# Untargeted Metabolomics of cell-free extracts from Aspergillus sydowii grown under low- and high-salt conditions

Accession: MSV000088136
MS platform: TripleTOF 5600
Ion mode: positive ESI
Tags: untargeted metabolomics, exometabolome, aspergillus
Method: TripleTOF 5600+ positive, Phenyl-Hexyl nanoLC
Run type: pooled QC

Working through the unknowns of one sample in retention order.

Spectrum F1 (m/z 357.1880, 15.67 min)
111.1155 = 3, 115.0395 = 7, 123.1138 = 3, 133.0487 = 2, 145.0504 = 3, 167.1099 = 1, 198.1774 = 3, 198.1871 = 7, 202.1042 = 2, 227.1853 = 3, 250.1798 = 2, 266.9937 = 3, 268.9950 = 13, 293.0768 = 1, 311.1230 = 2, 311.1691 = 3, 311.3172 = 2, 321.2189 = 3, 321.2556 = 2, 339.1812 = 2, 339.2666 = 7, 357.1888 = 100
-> Precursor loses H2O to 339.1812. Fragments with one fitting formula: 111.1155 C8H15+.

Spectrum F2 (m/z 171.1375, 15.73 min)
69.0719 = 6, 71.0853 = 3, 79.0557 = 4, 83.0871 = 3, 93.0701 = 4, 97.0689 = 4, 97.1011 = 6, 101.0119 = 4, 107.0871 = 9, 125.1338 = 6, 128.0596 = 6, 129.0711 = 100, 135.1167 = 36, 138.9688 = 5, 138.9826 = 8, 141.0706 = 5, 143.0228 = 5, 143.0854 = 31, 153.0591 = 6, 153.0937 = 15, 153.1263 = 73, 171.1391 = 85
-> Ion C10H19O2+, likely [M+H]+ of C10H18O2; structure open.

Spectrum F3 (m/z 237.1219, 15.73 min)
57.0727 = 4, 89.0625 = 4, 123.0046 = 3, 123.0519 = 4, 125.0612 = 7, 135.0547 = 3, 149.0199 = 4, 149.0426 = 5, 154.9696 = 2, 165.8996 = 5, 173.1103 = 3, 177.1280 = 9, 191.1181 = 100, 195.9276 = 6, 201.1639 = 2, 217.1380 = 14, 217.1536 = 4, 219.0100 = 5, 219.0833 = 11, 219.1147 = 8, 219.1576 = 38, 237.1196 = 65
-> Precursor loses CH2O2 to 191.1181. Fragments with one fitting formula: 125.0612 C7H9O2+.

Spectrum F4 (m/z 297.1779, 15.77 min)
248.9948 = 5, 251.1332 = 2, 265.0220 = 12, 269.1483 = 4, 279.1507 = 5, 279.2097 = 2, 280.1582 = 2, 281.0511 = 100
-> Reads as siloxane background ion. Estimated probability 0.95.

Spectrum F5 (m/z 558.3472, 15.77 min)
89.0628 = 3, 197.1399 = 3, 215.1302 = 100 C11H19O4+, 259.1565 = 36 C13H23O5+, 303.1779 = 27, 303.1909 = 12, 329.1888 = 4, 347.2088 = 28, 391.2252 = 12, 435.2633 = 6, 479.3042 = 7, 523.2862 = 16, 523.3103 = 42 C25H47O11+ (H2O + NH3 lost), 523.3401 = 4, 541.3306 = 12, 558.3529 = 20 C25H52NO12+ (precursor)
-> Ion C25H52NO12+, likely [M+NH4]+ of C25H48O12; structure open. This scan alone may not settle the call. Estimated probability 0.93.
Chance of each structure for C25H48O12 [M+NH4]+: O=C(O)CCCCCCCC(=O)OCCOCCOCCOCCOCCOCCOCCOCCO (in silico) (0.11); O=C(CCCCCCCC(=O)OCCOCCOCCOCCO)OCCOCCOCCOCCO (in silico) (0.08); something else (0.81)

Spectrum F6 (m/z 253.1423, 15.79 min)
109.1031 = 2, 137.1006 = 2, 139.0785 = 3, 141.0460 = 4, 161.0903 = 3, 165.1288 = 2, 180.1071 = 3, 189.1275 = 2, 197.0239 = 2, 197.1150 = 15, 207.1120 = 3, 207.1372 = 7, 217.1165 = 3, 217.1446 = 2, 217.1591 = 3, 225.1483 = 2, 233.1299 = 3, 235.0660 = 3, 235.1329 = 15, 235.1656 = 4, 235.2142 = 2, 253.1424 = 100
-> Best ion formula, uncertain: C14H21O4+.

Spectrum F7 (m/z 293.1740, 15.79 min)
159.1172 = 3, 171.1195 = 5, 201.1603 = 2, 201.1695 = 4, 211.1469 = 2, 219.1697 = 3, 229.1630 = 25, 247.1682 = 100 C16H23O2+ (CH2O2 lost), 275.1669 = 7 C17H23O3+ (H2O lost), 275.1965 = 13, 293.1766 = 28 C17H25O4+ (precursor)
-> Ion C17H25O4+, likely [M+H]+ of C17H24O4; structure open. Estimated probability 0.72.

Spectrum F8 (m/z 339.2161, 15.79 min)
81.0729 = 3, 151.1080 = 3, 222.1204 = 2, 229.1505 = 4, 229.1631 = 3, 247.1696 = 100 C16H23O2+ (C3H8O3 lost), 293.1020 = 13, 293.1739 = 64 C17H25O4+ (C2H6O lost), 303.1653 = 2, 339.2151 = 15 C19H31O5+ (precursor)
-> Ion C19H31O5+, likely [M+H]+ of C19H30O5; structure open. Estimated probability 0.71.

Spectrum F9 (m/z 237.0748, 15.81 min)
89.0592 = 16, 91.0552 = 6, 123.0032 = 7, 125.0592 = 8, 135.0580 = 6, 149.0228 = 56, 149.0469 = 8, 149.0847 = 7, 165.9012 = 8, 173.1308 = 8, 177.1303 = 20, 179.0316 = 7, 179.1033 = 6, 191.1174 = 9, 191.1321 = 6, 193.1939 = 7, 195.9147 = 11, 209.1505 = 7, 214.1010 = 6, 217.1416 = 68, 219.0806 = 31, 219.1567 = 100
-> Best ion formula, uncertain: C12H13O5+. The call may need more than this one scan.

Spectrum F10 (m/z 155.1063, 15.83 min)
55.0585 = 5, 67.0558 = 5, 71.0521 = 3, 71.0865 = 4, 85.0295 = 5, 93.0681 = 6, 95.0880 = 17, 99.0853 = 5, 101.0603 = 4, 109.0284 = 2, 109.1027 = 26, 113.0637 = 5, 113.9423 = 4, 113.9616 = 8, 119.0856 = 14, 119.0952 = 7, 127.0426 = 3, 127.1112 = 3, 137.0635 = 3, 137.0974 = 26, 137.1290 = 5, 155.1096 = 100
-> Precursor loses H2O to 137.0974, CO to 127.1112, 2 H2O to 119.0856. Fragments with one fitting formula: 109.1027 C8H13+, 85.0295 C4H5O2+, 71.0865 C5H11+, 67.0558 C5H7+.

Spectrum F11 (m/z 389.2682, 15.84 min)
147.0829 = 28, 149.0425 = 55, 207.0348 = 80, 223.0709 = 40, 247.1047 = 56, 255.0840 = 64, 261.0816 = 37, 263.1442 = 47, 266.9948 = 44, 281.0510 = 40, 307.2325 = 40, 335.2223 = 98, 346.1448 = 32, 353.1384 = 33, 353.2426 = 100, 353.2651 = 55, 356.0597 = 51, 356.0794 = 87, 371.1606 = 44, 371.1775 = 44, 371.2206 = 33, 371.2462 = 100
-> Best ion formula, uncertain: C24H37O4+. The call may need more than this one scan. Some main peaks are unassigned, so the spectrum may be mixed.

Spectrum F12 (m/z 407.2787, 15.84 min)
199.1366 = 4, 209.1259 = 2, 211.1465 = 5 C16H19+, 213.1658 = 3, 223.1476 = 3, 231.1691 = 3, 243.1434 = 10, 253.1503 = 3, 293.1929 = 3, 299.2026 = 3, 307.2430 = 25 C23H31+, 325.2496 = 15, 335.2306 = 10, 335.2453 = 8, 343.2669 = 6 C23H35O2+ (CH2O2 + H2O lost), 353.2449 = 100 C24H33O2+ (3 H2O lost), 371.2578 = 42 C24H35O3+ (2 H2O lost), 371.2884 = 2, 389.2706 = 54 C24H37O4+ (H2O lost), 407.2769 = 5 C24H39O5+ (precursor)
-> [M+H]+ of C24H38O5; best candidate, uncertain: 3-alpha-7-beta-12-keto, CC(CCC(=O)O)C1CCC2C3C(O)CC4CC(O)CCC4(C)C3CC(=O)C12C. Likely class: Steroids and steroid derivatives. Estimated probability 0.52.
Chance of each structure for C24H38O5 [M+H]+: 3-alpha-7-beta-12-keto, CC(CCC(=O)O)C1CCC2C3C(O)CC4CC(O)CCC4(C)C3CC(=O)C12C (0.52); 3alpha,12beta-Dihydroxy-11-oxo-5beta-cholan-24-oic Acid, CC(CCC(=O)O)C1CCC2C3CCC4CC(O)CCC4(C)C3C(=O)C(O)C12C (0.04); 3alpha,9alpha-Dihydroxy-11-oxo-5beta-cholan-24-oic Acid, CC(CCC(=O)O)C1CCC2C3CCC4CC(O)CCC4(C)C3(O)C(=O)CC12C (0.03); CC(CCC(=O)O)C1CCC2C3C(O)C(=O)C4CC(O)CCC4(C)C3CCC12C (0.03); something else (0.38)

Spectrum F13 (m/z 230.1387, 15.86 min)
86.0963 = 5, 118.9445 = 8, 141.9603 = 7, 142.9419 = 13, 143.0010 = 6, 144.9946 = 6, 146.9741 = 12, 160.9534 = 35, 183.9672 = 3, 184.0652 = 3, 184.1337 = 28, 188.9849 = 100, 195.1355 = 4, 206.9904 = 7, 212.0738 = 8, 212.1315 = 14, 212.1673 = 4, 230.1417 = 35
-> Best ion formula, uncertain: C11H20NO4+. Some main peaks are unassigned, so the spectrum may be mixed.

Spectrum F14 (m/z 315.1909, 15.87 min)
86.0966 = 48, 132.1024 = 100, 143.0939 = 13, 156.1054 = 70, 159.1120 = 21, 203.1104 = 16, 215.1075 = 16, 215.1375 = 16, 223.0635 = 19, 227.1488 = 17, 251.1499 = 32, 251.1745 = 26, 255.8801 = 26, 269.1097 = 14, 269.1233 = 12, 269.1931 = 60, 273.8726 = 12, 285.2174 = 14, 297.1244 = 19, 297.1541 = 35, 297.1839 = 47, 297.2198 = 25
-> Best ion formula, uncertain: C15H27N2O5+. This scan alone may not settle the call.

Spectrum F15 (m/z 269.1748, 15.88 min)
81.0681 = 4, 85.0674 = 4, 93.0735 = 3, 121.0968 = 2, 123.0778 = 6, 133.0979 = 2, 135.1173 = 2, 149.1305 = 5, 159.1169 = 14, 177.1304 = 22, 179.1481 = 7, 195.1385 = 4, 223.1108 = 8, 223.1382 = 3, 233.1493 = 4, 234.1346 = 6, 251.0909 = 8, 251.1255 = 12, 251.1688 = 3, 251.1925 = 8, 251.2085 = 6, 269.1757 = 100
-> Best ion formula, uncertain: C15H25O4+.

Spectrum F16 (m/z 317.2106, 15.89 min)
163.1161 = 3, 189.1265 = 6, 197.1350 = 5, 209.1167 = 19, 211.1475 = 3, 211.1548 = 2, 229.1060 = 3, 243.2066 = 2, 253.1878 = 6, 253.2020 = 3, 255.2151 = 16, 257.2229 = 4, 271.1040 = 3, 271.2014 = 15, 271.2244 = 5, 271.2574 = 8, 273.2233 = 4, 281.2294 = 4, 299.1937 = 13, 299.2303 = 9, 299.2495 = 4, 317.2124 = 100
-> Best ion formula, uncertain: C20H29O3+.

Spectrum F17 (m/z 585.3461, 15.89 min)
89.0609 = 6 C4H9O2+, 125.0963 = 2, 133.0875 = 7 C6H13O3+, 171.1062 = 2, 215.1282 = 100 C11H19O4+, 241.1431 = 5 C13H21O4+, 243.1497 = 3, 259.1541 = 28 C13H23O5+, 298.1852 = 4, 303.1735 = 19 C22H23O+, 347.1951 = 6, 347.2114 = 8, 355.1684 = 4, 355.2059 = 7, 373.2213 = 2, 391.2221 = 5, 413.1499 = 5, 419.1617 = 3, 444.2029 = 6, 468.0486 = 3, 510.2302 = 4, 585.3481 = 5 C27H53O13+ (precursor)
-> Ion C27H53O13+, likely [M+H]+ of C27H52O13; structure open. This scan alone may not settle the call. Estimated probability 0.88.
Chance of each structure for C27H52O13 [M+H]+: O=C(O)CCCCCCCC(=O)OCCOCCOCCOCCOCCOCCOCCOCCOCCO (in silico) (0.07); O=C(CCCCCCCC(=O)OCCOCCOCCOCCOCCO)OCCOCCOCCOCCO (in silico) (0.07); something else (0.86)

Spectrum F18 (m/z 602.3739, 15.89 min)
89.0629 = 5, 133.0809 = 4, 177.1085 = 7, 177.1155 = 4, 215.1277 = 100 C11H19O4+, 241.1387 = 5, 259.1544 = 28 C13H23O5+, 301.1683 = 2, 303.1825 = 28 C15H27O6+, 329.1924 = 6 C24H25O+, 345.1942 = 3, 347.1929 = 7, 347.2089 = 13, 391.2260 = 19, 435.2549 = 11, 523.3171 = 3, 567.3192 = 10, 567.3411 = 18 C27H51O12+ (H2O + NH3 lost), 585.3225 = 3, 585.3602 = 11, 602.3737 = 12 C27H56NO13+ (precursor)
-> Best ion formula, uncertain: C27H56NO13+. This ion alone may not settle the call. Estimated probability 0.60.

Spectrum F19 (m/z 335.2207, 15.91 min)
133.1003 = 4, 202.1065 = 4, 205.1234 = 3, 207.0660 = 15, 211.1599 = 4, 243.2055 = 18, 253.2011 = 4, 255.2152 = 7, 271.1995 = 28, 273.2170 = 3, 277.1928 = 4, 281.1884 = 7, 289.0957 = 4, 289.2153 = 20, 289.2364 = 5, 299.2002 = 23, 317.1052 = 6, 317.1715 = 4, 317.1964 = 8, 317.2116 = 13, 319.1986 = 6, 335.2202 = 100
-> Ion C20H31O4+, likely [M+H]+ of C20H30O4; structure open.

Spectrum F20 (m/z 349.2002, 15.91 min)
143.0984 = 3, 215.1444 = 23 C15H19O+, 241.1541 = 4, 257.1903 = 3, 261.1526 = 7, 267.1796 = 8, 278.2179 = 2, 285.1876 = 31 C19H25O2+ (CH2O2 + H2O lost), 287.1868 = 3, 303.1964 = 17 C19H27O3+ (CH2O2 lost), 304.1806 = 2, 313.1843 = 3, 331.1916 = 93 C20H27O4+ (H2O lost), 349.1993 = 100 C20H29O5+ (precursor)
-> Ion C20H29O5+, likely [M+H]+ of C20H28O5; structure open. Estimated probability 0.84.

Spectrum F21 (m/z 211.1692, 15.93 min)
81.0704 = 11 C6H9+, 105.0299 = 17, 105.0721 = 12, 109.1004 = 10 C8H13+, 119.0847 = 12, 121.0998 = 16, 123.1213 = 18, 133.1015 = 31 C10H13+ (C3H10O2 lost), 135.1167 = 60 C10H15+ (C3H8O2 lost), 137.9656 = 13, 141.0903 = 13 C8H13O2+ (C5H10 lost), 147.1157 = 100 C11H15+ (C2H8O2 lost), 157.0995 = 23, 165.1270 = 93 C11H17O+ (C2H6O lost), 175.1105 = 31, 175.1487 = 76 C13H19+ (2 H2O lost), 178.9888 = 18, 183.1396 = 12 C11H19O2+ (C2H4 lost), 193.0786 = 9, 193.1193 = 54, 193.1561 = 50, 211.1707 = 82 C13H23O2+ (precursor)
-> Ion C13H23O2+, likely [M+H]+ of C13H22O2; structure open. Estimated probability 0.78.

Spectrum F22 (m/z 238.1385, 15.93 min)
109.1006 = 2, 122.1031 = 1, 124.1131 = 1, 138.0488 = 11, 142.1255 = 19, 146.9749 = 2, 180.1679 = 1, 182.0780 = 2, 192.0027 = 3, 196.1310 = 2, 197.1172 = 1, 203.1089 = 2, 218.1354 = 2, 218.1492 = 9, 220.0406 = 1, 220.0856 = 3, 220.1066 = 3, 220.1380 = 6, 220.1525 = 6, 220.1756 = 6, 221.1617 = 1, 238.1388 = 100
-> Precursor loses C4H8 to 182.0780. Fragments with one fitting formula: 124.1131 C8H14N+.
